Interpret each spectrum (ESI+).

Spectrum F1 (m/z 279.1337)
98.096 13 C6H12N+
148.039 43 C8H6NO2+
149.070 16 C8H9N2O+
191.070 28 C11H11O3+
205.133 100 C12H17N2O+
215.070 16 C13H11O3+
217.085 12 C13H13O3+
233.080 45 C13H13O4+
233.128 84 C13H17N2O2+
243.064 27
247.059 31
256.026 18
261.075 18
274.036 17
Interpretation: Best ion formula, uncertain: C14H19N2O4+. (p = 0.69). RT 3.2 min.

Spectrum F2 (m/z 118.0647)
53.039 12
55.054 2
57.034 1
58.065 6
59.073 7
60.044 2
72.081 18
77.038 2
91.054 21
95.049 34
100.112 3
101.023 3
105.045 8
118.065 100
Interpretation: Best ion formula, uncertain: C8H8N+. RT 3.3 min.

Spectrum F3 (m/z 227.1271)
69.070 8 C5H9+
131.085 6 C10H11+
141.054 13 C7H9O3+
151.075 11 C9H11O2+
153.054 7 C8H9O3+
165.090 10 C10H13O2+
177.090 6 C11H13O2+
184.096 8
185.100 33
186.101 7
191.106 8 C12H15O2+
209.081 6
209.119 6
227.127 100 precursor
Interpretation: C12H19O4+; most likely C12H18O4 as [M+H]+. No structure assigned. (p = 0.98). RT 3.3 min.

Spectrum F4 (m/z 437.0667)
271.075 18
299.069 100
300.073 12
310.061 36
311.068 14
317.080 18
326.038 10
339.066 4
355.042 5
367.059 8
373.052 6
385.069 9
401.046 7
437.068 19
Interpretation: Ranked ion formulas (unconfirmed): C18H18ClN4O5S+ (score 0.25, explains 97%). RT 3.3 min.

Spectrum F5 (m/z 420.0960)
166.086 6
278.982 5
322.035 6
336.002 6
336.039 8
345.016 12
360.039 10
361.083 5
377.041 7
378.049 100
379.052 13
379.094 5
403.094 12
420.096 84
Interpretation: Probably not a sample metabolite as such: iron adduct ion, FeC18H24N2O6+. (p = 0.83). RT 3.3 min.

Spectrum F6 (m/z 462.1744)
125.059 4
139.075 7 C8H11O2+
166.086 3
167.070 5 C9H11O3+
184.096 100 C9H14NO3+
185.100 6
233.080 4 C13H13O4+
279.086 2
378.049 15
379.052 9
403.094 3
420.097 16
421.102 26
422.105 4
Interpretation: C23H28NO9+; most likely C23H27NO9 as [M+H]+. No structure assigned. This scan alone may not settle the call. (p = 0.74). RT 3.3 min.

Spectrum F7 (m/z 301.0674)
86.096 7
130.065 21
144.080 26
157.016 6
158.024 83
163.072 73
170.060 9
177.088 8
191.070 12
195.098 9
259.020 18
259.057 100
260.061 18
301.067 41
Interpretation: Composition C14H14NaO6+; not identified further. This scan alone may not settle the call. RT 3.3 min.

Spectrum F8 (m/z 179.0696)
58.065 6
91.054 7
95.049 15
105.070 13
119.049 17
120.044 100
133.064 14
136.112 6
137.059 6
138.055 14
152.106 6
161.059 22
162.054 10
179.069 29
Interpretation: C10H11O3+; most likely C10H10O3 as [M+H]+. No structure assigned. RT 3.3 min.

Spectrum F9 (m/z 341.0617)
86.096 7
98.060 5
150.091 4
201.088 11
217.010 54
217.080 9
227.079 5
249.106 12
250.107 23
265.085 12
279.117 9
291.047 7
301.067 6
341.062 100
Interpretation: Low-mass fragments fit 98.060 C5H8NO+, 86.096 C5H12N+. RT 3.3 min.

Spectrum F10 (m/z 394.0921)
95.049 5 C6H7O+
120.081 5 C8H10N+
123.044 7 C7H7O2+
130.065 10 C9H8N+
148.075 6 C9H10NO+
178.041 8 C10H9ClN+
198.112 14 C10H16NO3+
221.047 4
231.064 5
257.024 24 C11H11Cl2N2O+
263.057 16 C13H12ClN2O2+
281.022 4
299.034 100 C13H13Cl2N2O2+
300.037 9
Interpretation: C15H22Cl2N3O5+; most likely C15H18Cl2N2O5 as [M+NH4]+. No structure assigned. (p = 0.79). RT 3.3 min.
Structure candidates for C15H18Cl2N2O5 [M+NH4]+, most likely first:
- CC(=O)Nc1ccc(C(O)C(COC(C)=O)NC(=O)C(Cl)Cl)cc1 (in silico): 0.20
- not listed: 0.80

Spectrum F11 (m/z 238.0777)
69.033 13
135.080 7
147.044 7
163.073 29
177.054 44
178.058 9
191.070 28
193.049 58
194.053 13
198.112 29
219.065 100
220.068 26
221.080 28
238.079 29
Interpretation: [M+H]+ of C12H12O5; best candidate, uncertain: Radicinin, CC=Cc1cc2c(c(=O)o1)C(=O)C(O)C(C)O2. What was isolated is the M+1 isotope of that ion. (p = 0.57). RT 3.3 min.

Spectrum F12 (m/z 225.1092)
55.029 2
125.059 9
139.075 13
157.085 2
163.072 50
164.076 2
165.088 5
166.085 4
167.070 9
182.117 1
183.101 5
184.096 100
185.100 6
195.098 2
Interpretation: Best ion formula, uncertain: C10H18NaO4+. This ion alone may not settle the call. Some main peaks are unassigned, so the spectrum may be mixed. RT 3.3 min.

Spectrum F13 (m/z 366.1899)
111.044 4
125.059 6 C7H9O2+
139.075 10 C8H11O2+
151.073 3
154.049 3
165.090 5 C10H13O2+
166.085 4
167.070 8 C9H11O3+
173.128 5
183.101 63 C10H15O3+
184.096 100 C9H14NO3+
185.100 5
210.112 3
323.049 3
Interpretation: Best ion formula, uncertain: C19H28NO6+. This scan alone may not settle the call. (p = 0.82). RT 3.3 min.

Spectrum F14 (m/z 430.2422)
81.070 8 C6H9+
84.081 7 C5H10N+ tetrahydropyridinium (piperidine type)
99.044 5 C5H7O2+
102.091 8 C5H12NO+
115.039 12 C5H7O3+
123.116 27 C9H15+
124.120 1
133.049 2
159.065 26 C7H11O4+
176.091 4 C7H14NO4+
216.122 100 C10H18NO4+
217.126 6
242.138 4 C12H20NO4+
430.242 24 precursor
Interpretation: [M+H]+ of C21H35NO8, probably COC(=O)CCC(=O)OCCN1C(C)(C)CC(OC(=O)CCC(=O)OC)CC1(C)C. Class: Carboxylic acids and derivatives. (p = 0.78). RT 3.3 min.
Structure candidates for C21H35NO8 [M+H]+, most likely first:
- COC(=O)CCC(=O)OCCN1C(C)(C)CC(OC(=O)CCC(=O)OC)CC1(C)C: 0.78
- not listed: 0.22

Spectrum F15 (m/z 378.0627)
86.096 52
120.080 32 C8H10N+
185.164 15
233.164 18
246.058 15 C13H12NO2S+
270.075 31 C15H12NO4+
271.083 30 C15H13NO4+•
274.053 100 C14H12NO3S+
292.063 15 C14H14NO4S+
293.009 15
298.070 54 C16H12NO5+
300.032 99 C15H10NO4S+
318.042 87 C15H12NO5S+
359.146 34
Interpretation: Best ion formula, uncertain: C17H16NO7S+. (p = 0.56). RT 3.4 min.

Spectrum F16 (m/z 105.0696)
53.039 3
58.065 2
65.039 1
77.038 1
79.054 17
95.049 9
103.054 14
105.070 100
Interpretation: Composition C8H9+; not identified further. RT 3.4 min.

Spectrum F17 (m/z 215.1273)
55.054 7 C4H7+
67.018 37 C4H3O+
83.049 4
85.028 9 C4H5O2+
97.065 27 C6H9O+
99.044 6 C5H7O2+
125.059 100 C7H9O2+
126.063 4
140.034 4
143.070 52 C7H11O3+
172.096 26
173.100 7
196.096 5
215.127 4 precursor
Interpretation: C11H19O4+; most likely C11H18O4 as [M+H]+. No structure assigned. (p = 0.89). RT 3.4 min.

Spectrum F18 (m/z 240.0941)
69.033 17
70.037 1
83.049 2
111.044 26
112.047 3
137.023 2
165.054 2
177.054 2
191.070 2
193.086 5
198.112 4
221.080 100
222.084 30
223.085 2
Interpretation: C12H15O5+; most likely C12H14O5 as [M+H]+. No structure assigned. What was isolated is the M+1 isotope of that ion. (p = 0.80). RT 3.4 min.

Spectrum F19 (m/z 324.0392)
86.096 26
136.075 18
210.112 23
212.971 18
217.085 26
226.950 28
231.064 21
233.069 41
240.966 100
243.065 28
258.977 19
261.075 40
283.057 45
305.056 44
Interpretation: Probably not a sample metabolite as such: calcium adduct ion, CaC9H17N2O6Cl+. (p = 0.56). RT 3.5 min.

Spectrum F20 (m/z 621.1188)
257.078 52 C13H14NaO4+
258.081 3
265.046 2
283.057 23 C14H12NaO5+
284.060 2
298.105 1
299.052 10 C14H12NaO6+
301.067 100 C14H14NaO6+
302.070 8
325.031 3
342.093 2
343.041 13 C15H12NaO8+
344.043 1
Interpretation: Best ion formula, uncertain: C29H26NaO14+. This ion alone may not settle the call. (p = 0.71). RT 3.5 min.

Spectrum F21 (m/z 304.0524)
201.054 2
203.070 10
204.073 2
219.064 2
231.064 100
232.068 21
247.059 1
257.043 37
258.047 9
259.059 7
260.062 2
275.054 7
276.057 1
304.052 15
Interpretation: Best ion formula, uncertain: C15H11O7+. What was isolated is the M+1 isotope of that ion. (p = 0.83). RT 3.5 min.

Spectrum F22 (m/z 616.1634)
217.085 25 C13H13O3+
231.065 15 C13H11O4+
233.080 2
235.096 12 C13H15O4+
243.065 10 C14H11O4+
257.044 6 C14H9O5+
259.059 3
261.075 78 C14H13O5+
262.078 5
277.070 9 C14H13O6+
279.086 11 C14H15O6+
303.049 100 C15H11O7+
304.052 7
321.060 10 C15H13O8+
Interpretation: C29H30NO14+; most likely C29H26O14 as [M+NH4]+. No structure assigned. This scan alone may not settle the call. (p = 0.79). RT 3.5 min.

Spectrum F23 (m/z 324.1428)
191.070 22 C11H11O3+
213.054 19 C13H9O3+
217.085 11 C13H13O3+
219.065 100 C12H11O4+
220.068 25
243.064 33 C14H11O4+
244.068 10
245.044 17
261.075 97 C14H13O5+
262.078 29
263.054 39
264.058 11
269.044 22
305.063 21
Interpretation: Best ion formula, uncertain: C16H22NO6+. (p = 0.68). RT 3.5 min.

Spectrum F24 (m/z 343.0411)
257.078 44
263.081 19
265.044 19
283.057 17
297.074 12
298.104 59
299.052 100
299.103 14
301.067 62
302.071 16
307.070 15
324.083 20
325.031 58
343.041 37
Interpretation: C15H12NaO8+; most likely C15H12O8 as [M+Na]+. No structure assigned. Some main peaks are unassigned, so the spectrum may be mixed. RT 3.5 min.

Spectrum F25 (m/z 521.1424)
187.075 6 C12H11O2+
198.112 9
215.070 12 C13H11O3+
217.085 27 C13H13O3+
231.065 8 C13H11O4+
233.080 8 C13H13O4+
243.064 100 C14H11O4+
244.069 9
245.080 15 C14H13O4+
259.059 13 C14H11O5+
261.075 47 C14H13O5+
457.127 5 C27H21O7+
485.122 12 C28H21O8+
503.132 9 C28H23O9+
Interpretation: Best ion formula, uncertain: C28H25O10+. (p = 0.81). RT 3.5 min.

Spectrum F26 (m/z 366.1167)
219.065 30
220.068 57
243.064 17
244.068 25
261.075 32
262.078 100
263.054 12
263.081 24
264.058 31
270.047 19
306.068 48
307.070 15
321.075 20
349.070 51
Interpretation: Best ion formula, uncertain: C17H20NO8+. This scan alone may not settle the call. Some main peaks are unassigned, so the spectrum may be mixed. RT 3.5 min.

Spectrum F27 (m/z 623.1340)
257.078 48 C13H14NaO4+
258.081 6
265.047 2
283.057 21 C14H12NaO5+
284.060 3
301.067 100 C14H14NaO6+
302.071 13
303.073 1
327.047 8 C15H12NaO7+
344.045 1
345.057 97 C15H14NaO8+
346.060 8
Interpretation: Best ion formula, uncertain: C29H28NaO14+. This ion alone may not settle the call. (p = 0.65). RT 3.5 min.

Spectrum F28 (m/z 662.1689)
219.064 21 C12H11O4+
243.064 11 C14H11O4+
245.044 5 C13H9O5+
259.059 3
261.075 100 C14H13O5+
262.078 10
263.054 30 C13H11O6+
269.044 13 C15H9O5+
287.054 6 C15H11O6+
303.049 4
305.065 100 C15H13O7+
306.068 9
323.075 81 C15H15O8+
324.078 8
Interpretation: Best ion formula, uncertain: C30H32NO16+. This ion alone may not settle the call. (p = 0.67). RT 3.6 min.

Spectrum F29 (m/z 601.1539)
187.075 3
191.070 3
215.070 3
217.083 8
219.065 100 C12H11O4+
220.068 7
233.080 9 C13H13O4+
243.065 24 C14H11O4+
261.075 60 C14H13O5+
262.079 4
263.054 9 C13H11O6+
269.044 5 C15H9O5+
279.085 45 C14H15O6+
305.065 17 C15H13O7+
Interpretation: Best ion formula, uncertain: C29H29O14+. (p = 0.80). RT 3.6 min.

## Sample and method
Sample origin: Alternaria
Mass spectrometer: Q Exactive
Method: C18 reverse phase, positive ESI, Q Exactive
Time: 3 weeks
Extract: ethyl acetate
Material: fungal culture extract
Title: Chemical and Genetic Fungal Diversity
